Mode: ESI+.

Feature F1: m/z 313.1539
pk 120.0810 100.0 [C8H10N+]
pk 103.0538 18.8 [C8H7+]
pk 168.0473 18.8
pk 149.0710 18.7 [C8H9N2O+]
pk 121.0834 18.1
pk 136.0749 15.7 [C8H10NO+]
pk 108.0814 15.2 [C7H10N+]
pk 159.0865 8.3
pk 266.1205 7.9 [C17H16NO2+]
pk 107.0483 6.8 [C7H7O+]
pk 132.0786 6.4
pk 232.0933 5.9
pk 268.1042 5.8
pk 165.0030 5.7
pk 238.1515 5.6
pk 126.0893 5.4
pk 135.0679 5.4
pk 143.0849 5.4 [C11H11+]
pk 109.0490 5.2
pk 152.0767 5.1
pk 141.0665 5.0 [C6H9N2O2+]
pk 122.0880 4.9
ID: Ion C18H21N2O3+, likely [M+H]+ of C18H20N2O3; structure open. Estimated probability 0.84. Elutes at 3.8 min.
Structure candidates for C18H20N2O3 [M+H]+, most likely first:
- Phe-Phe, NC(Cc1ccccc1)C(=O)NC(Cc1ccccc1)C(=O)O (0.38)
- 2-acetamido-N-(2-methoxyphenyl)-3-phenylpropanamide, COc1ccccc1NC(=O)C(Cc1ccccc1)NC(C)=O (0.04)
- something else (0.58)

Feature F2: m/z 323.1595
pk 164.0708 100.0 [C9H10NO2+]
pk 136.0757 50.1 [C8H10NO+]
pk 124.0756 24.3 [C7H10NO+]
pk 182.0812 16.3 [C9H12NO3+]
pk 165.0737 10.8
pk 137.0782 5.6
ID: Ion formula probably C16H23N2O5+. Estimated probability 0.51. Elutes at 3.7 min.

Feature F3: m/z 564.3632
pk 133.0873 100.0 [C6H13O3+]
pk 177.1124 71.6 [C8H17O4+]
pk 547.3331 24.0 [C24H51O13+]
pk 120.0819 17.2
pk 548.3380 15.7
pk 131.0718 15.4 [C6H11O3+]
pk 221.1396 15.4 [C10H21O5+]
pk 136.0765 14.5
pk 301.1543 11.9
pk 134.0904 11.4
pk 215.1393 10.8
pk 178.1182 10.5
pk 265.1684 9.4
pk 205.1001 9.1 [C16H13+]
pk 175.0972 8.6 [C8H15O4+]
pk 309.1932 8.4
pk 130.0664 8.1
pk 185.1669 7.7
pk 549.2372 7.5
pk 159.0943 6.9
pk 213.1634 6.9 [C16H21+]
pk 229.1552 6.6
ID: [M+NH4]+ of C24H50O13, probably dodecaethylene glycol, OCCOCCOCCOCCOCCOCCOCCOCCOCCOCCOCCOCCO. Estimated probability 0.81. Elutes at 3.9 min.
Structure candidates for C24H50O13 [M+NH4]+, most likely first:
- dodecaethylene glycol, OCCOCCOCCOCCOCCOCCOCCOCCOCCOCCOCCOCCO (0.81)
- something else (0.19)

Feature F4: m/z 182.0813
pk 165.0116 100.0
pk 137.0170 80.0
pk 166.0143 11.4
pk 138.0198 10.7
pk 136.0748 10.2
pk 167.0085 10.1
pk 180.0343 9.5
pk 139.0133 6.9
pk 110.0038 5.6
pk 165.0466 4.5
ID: Ion formula probably C9H12NO3+. A better scan would help confirm this. Much of the strong signal is not assigned to this ion. Elutes at 3.7 min.

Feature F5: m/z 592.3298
pk 279.1336 100.0 [C14H19N2O4+]
pk 366.1644 35.1
pk 157.0959 24.7
pk 199.1797 21.9 [C11H23N2O+]
pk 280.1352 20.7
pk 185.0919 20.4 [C8H13N2O3+]
pk 227.1740 20.3 [C12H23N2O2+]
pk 229.1524 14.9 [C11H21N2O3+]
pk 297.1173 13.4 [C12H17N4O5+]
pk 136.0775 13.1 [C8H10NO+]
pk 182.0806 11.7 [C9H12NO3+]
pk 201.1232 10.5 [C9H17N2O3+]
pk 263.1384 10.4 [C14H19N2O3+]
pk 129.1006 10.0
pk 235.1387 9.1 [C8H19N4O4+]
pk 186.0867 8.8 [C7H12N3O3+]
pk 187.1065 8.1 [C8H15N2O3+]
pk 167.0840 7.6 [C13H11+]
pk 177.1013 7.6 [C10H13N2O+]
pk 120.0807 7.5 [C8H10N+]
pk 205.0978 7.3 [C11H13N2O2+]
pk 137.0774 7.2
ID: Ion C29H46N5O8+, likely [M+H]+ of C29H45N5O8; structure open. A better scan would help confirm this. Estimated probability 0.75. Elutes at 3.9 min.

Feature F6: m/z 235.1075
pk 191.0812 100.0 [C10H11N2O2+]
pk 147.0912 83.6 [C9H11N2+]
pk 173.0707 69.5 [C10H9N2O+]
pk 118.0650 51.5 [C8H8N+]
pk 218.0991 40.7
pk 217.0972 36.1 [C12H13N2O2+]
pk 145.0758 35.9 [C9H9N2+]
pk 148.0953 25.1
pk 161.1065 24.0 [C10H13N2+]
pk 91.0547 21.6 [C7H7+]
pk 174.0755 21.3
pk 235.1072 20.6 [C12H15N2O3+ precursor]
pk 192.0851 19.0
pk 116.0502 15.3 [C8H6N+]
pk 189.1024 15.3 [C11H13N2O+]
pk 146.0584 13.9 [C9H8NO+]
pk 207.1090 13.9
pk 120.0788 12.4
pk 170.0582 12.2 [C11H8NO+]
pk 103.0902 11.9
pk 143.0730 11.7
pk 202.0738 11.6
ID: Ion formula probably C12H15N2O3+. Estimated probability 0.62. Elutes at 3.8 min.
Structure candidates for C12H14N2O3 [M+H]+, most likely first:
- 4-(2-hydroxyethyl)-6,7-dimethyl-1H-quinoxaline-2,3-dione, Cc1cc2[nH]c(=O)c(=O)n(CCO)c2cc1C (0.36)
- RH-1, CC1=C(N2CC2)C(=O)C(CO)=C(N2CC2)C1=O (0.04)
- something else (0.60)

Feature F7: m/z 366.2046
pk 207.1138 100.0 [C11H15N2O2+]
pk 120.0818 83.0 [C8H10N+]
pk 162.0922 35.0 [C10H12NO+]
pk 144.0816 24.2 [C10H10N+]
pk 208.1172 8.1
pk 121.0844 6.4
pk 279.1727 5.7
pk 103.0552 5.1 [C8H7+]
pk 145.0845 4.6
ID: Ion C18H28N3O5+, likely [M+H]+ of C18H27N3O5; structure open. Likely class: Polypeptides. Estimated probability 0.98. Elutes at 3.9 min.
Structure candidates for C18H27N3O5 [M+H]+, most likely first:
- Ser-Phe-Leu, CC(C)CC(NC(=O)C(Cc1ccccc1)NC(=O)C(N)CO)C(=O)O (0.23)
- Ser-Phe-Ile, CCC(C)C(NC(=O)C(Cc1ccccc1)NC(=O)C(N)CO)C(=O)O (0.15)
- something else (0.62)

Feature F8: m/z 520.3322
pk 133.0855 100.0 [C6H13O3+]
pk 177.1125 45.9 [C8H17O4+]
pk 503.3034 20.6 [C22H47O12+]
pk 136.0758 17.9
pk 221.1363 16.1 [C10H21O5+]
pk 120.0809 13.2
pk 201.1232 11.7
pk 247.1100 10.7 [C18H15O+]
pk 134.0891 10.4
pk 129.1014 7.6
pk 164.0704 7.1 [C9H10NO2+]
pk 178.1134 6.7
pk 147.0789 6.3 [C10H11O+]
pk 173.1266 6.1
pk 159.0898 5.6
pk 131.0719 5.2 [C6H11O3+]
pk 215.1383 5.2
pk 235.1052 5.1
pk 217.0971 5.0
pk 216.0984 4.9
pk 110.0720 4.8
pk 175.0940 4.8
ID: [M+NH4]+ of C22H46O12, probably undecaethylene glycol, OCCOCCOCCOCCOCCOCCOCCOCCOCCOCCOCCO. Estimated probability 0.85. Elutes at 3.8 min.
Structure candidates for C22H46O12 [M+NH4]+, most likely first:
- undecaethylene glycol, OCCOCCOCCOCCOCCOCCOCCOCCOCCOCCOCCO (0.85)
- something else (0.15)

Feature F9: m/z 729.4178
pk 216.0995 100.0
pk 412.2214 97.3
pk 187.1084 93.8 [C8H15N2O3+]
pk 525.3063 69.7
pk 329.1845 48.6
pk 543.3198 41.3
pk 430.2315 36.7
pk 215.1413 31.4
pk 300.1923 30.2
pk 413.2220 24.4
pk 526.3085 22.2
pk 311.1743 20.3
pk 284.1644 17.9
pk 544.3203 17.9
pk 197.1287 17.4 [C10H17N2O2+]
pk 394.2065 16.8
pk 395.1984 16.6
pk 310.2129 16.1
pk 217.1024 15.7
pk 200.1408 14.6
pk 480.2856 13.6
pk 229.1538 13.2
ID: Ion formula probably C32H57N8O11+. Estimated probability 0.69. Elutes at 4.0 min.

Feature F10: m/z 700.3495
pk 229.1543 100.0 [C11H21N2O3+]
pk 472.2032 19.5
pk 230.1567 16.9
pk 201.1236 14.8 [C9H17N2O3+]
pk 244.0920 9.9
pk 229.1189 9.4
pk 343.1611 9.1
pk 286.1399 7.4
pk 444.2083 5.8
pk 359.1193 4.1
pk 187.0712 4.1
ID: Ion formula probably C30H50N7O12+. Estimated probability 0.69. Elutes at 3.7 min.

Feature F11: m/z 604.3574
pk 244.1303 100.0
pk 233.1650 33.9
pk 133.0861 27.1 [C6H13O3+]
pk 587.3274 25.7 [C26H51O14+]
pk 261.1597 23.1
pk 245.1308 19.3
pk 147.0774 19.2
pk 120.0812 14.3
pk 177.1139 13.3 [C8H17O4+]
pk 197.1288 12.3
pk 343.2024 10.9
pk 227.1036 10.0
pk 604.3522 9.7 [C26H54NO14+ precursor]
pk 173.0783 9.4
pk 155.0725 9.1
pk 130.0513 8.8
pk 175.0967 8.4 [C8H15O4+]
pk 99.0452 8.3 [C5H7O2+]
pk 136.0776 7.9
pk 201.1251 7.1 [C14H17O+]
pk 262.1664 7.1 [C12H24NO5+]
pk 111.0446 7.0 [C6H7O2+]
ID: Ion formula probably C26H54NO14+. A better scan would help confirm this. Estimated probability 0.72. Elutes at 3.9 min.

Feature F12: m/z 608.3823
pk 133.0855 100.0 [C6H13O3+]
pk 177.1113 62.6 [C8H17O4+]
pk 591.3541 28.6 [C26H55O14+]
pk 221.1354 14.6
pk 175.0958 11.0 [C8H15O4+]
pk 608.3799 8.8 [C26H58NO14+ precursor]
pk 134.0900 7.9
pk 309.1889 7.0 [C14H29O7+]
pk 136.0740 6.6
pk 353.2133 6.3
pk 131.0703 6.2 [C6H11O3+]
pk 219.1169 5.3 [C17H15+]
pk 547.3259 5.2 [C24H51O13+]
pk 265.1644 4.6 [C12H25O6+]
pk 327.1985 4.4
pk 592.3623 4.3
pk 263.1364 4.1
pk 200.1392 4.0
ID: [M+NH4]+ of C26H54O14, probably HO-PEG13-OH, OCCOCCOCCOCCOCCOCCOCCOCCOCCOCCOCCOCCOCCO. Estimated probability 0.71. Elutes at 4.1 min.
Structure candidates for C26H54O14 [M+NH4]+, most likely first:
- HO-PEG13-OH, OCCOCCOCCOCCOCCOCCOCCOCCOCCOCCOCCOCCOCCO (0.71)
- something else (0.29)

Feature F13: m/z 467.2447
pk 120.0800 100.0 [C8H10N+]
pk 279.1687 32.6
pk 207.1121 20.0 [C11H15N2O2+]
pk 161.0917 18.0 [C6H13N2O3+]
pk 189.0840 17.5
pk 183.1116 13.5 [C9H15N2O2+]
pk 213.0879 13.3 [C9H13N2O4+]
pk 171.0740 12.9
pk 235.1072 12.8 [C12H15N2O3+]
pk 136.0746 11.9 [C8H10NO+]
pk 129.1001 11.6
pk 132.1026 9.9 [C6H14NO2+]
pk 465.2613 9.8
pk 121.0825 9.4
pk 229.1514 8.4
pk 258.1338 8.2 [C12H20NO5+]
pk 233.1632 8.1
pk 318.1459 7.8
pk 280.1750 7.3 [C12H26NO6+]
pk 103.0523 7.1 [C8H7+]
pk 171.1118 7.0 [C8H15N2O2+]
pk 243.1315 6.8
ID: Ion C22H35N4O7+, likely [M+H]+ of C22H34N4O7; structure open. A better scan would help confirm this. Estimated probability 0.90. Elutes at 4.0 min.

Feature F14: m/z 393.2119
pk 200.1388 100.0 [C9H18N3O2+]
pk 155.1177 57.6 [C8H15N2O+]
pk 183.1119 54.2 [C9H15N2O2+]
pk 120.0809 53.6 [C8H10N+]
pk 166.0856 33.3 [C9H12NO2+]
pk 141.1016 30.5 [C7H13N2O+]
pk 138.0900 27.5
pk 235.1078 19.0 [C12H15N2O3+]
pk 201.1241 13.3 [C9H17N2O3+]
pk 130.0650 12.5 [C9H8N+]
pk 204.0645 11.7 [C11H10NO3+]
pk 279.1689 9.0
pk 156.1012 8.0 [C8H14NO2+]
pk 156.1210 8.0
pk 98.0234 7.7 [C4H4NO2+]
pk 110.0220 6.9
pk 113.1074 5.8 [C6H13N2+]
pk 190.0833 5.5 [C6H12N3O4+]
pk 103.0542 5.5 [C8H7+]
pk 228.1338 5.3 [C10H18N3O3+]
pk 236.1100 5.0
pk 175.0869 4.8 [C10H11N2O+]
ID: [M+H]+ of C19H28N4O5; a weak lead is Asn-Leu-Phe, CC(C)CC(NC(=O)C(N)CC(N)=O)C(=O)NC(Cc1ccccc1)C(=O)O or something close to it. A better scan would help confirm this. Estimated probability 0.52. Elutes at 4.0 min.
Structure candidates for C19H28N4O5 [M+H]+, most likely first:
- Asn-Ile-Phe, CCC(C)C(NC(=O)C(N)CC(N)=O)C(=O)NC(Cc1ccccc1)C(=O)O (0.06)
- Asn-Leu-Phe, CC(C)CC(NC(=O)C(N)CC(N)=O)C(=O)NC(Cc1ccccc1)C(=O)O (0.04)
- something else (0.90)

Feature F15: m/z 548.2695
pk 188.0706 100.0 [C11H10NO2+]
pk 306.1440 83.3
pk 205.0966 78.4 [C11H13N2O2+]
pk 215.1382 60.1 [C10H19N2O3+]
pk 243.1329 57.2 [C11H19N2O4+]
pk 159.0905 40.0 [C10H11N2+]
pk 201.1242 25.7 [C9H17N2O3+]
pk 189.0728 25.1
pk 307.1462 25.0
pk 344.1811 21.6
pk 133.0615 20.1 [C4H9N2O3+]
pk 245.0909 19.6
pk 187.0720 18.2 [C7H11N2O4+]
pk 203.1001 17.4
pk 130.0637 17.0 [C9H8N+]
pk 170.0582 16.7
pk 399.1641 15.2 [C20H23N4O5+]
pk 206.1029 14.9
pk 204.0986 14.9 [C7H14N3O4+]
pk 146.0606 14.2 [C9H8NO+]
pk 260.1395 13.5 [C14H18N3O2+]
pk 167.0779 13.5
ID: Ion formula probably C26H38N5O8+. Estimated probability 0.56. Elutes at 3.7 min.

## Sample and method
The study covers: Homo sapiens, Rattus norvegicus
Instrument: maXis
Preparation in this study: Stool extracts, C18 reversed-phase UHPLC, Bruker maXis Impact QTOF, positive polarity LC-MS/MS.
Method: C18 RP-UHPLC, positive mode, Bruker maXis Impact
Material: stool
Data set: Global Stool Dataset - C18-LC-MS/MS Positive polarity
Tags: Stool
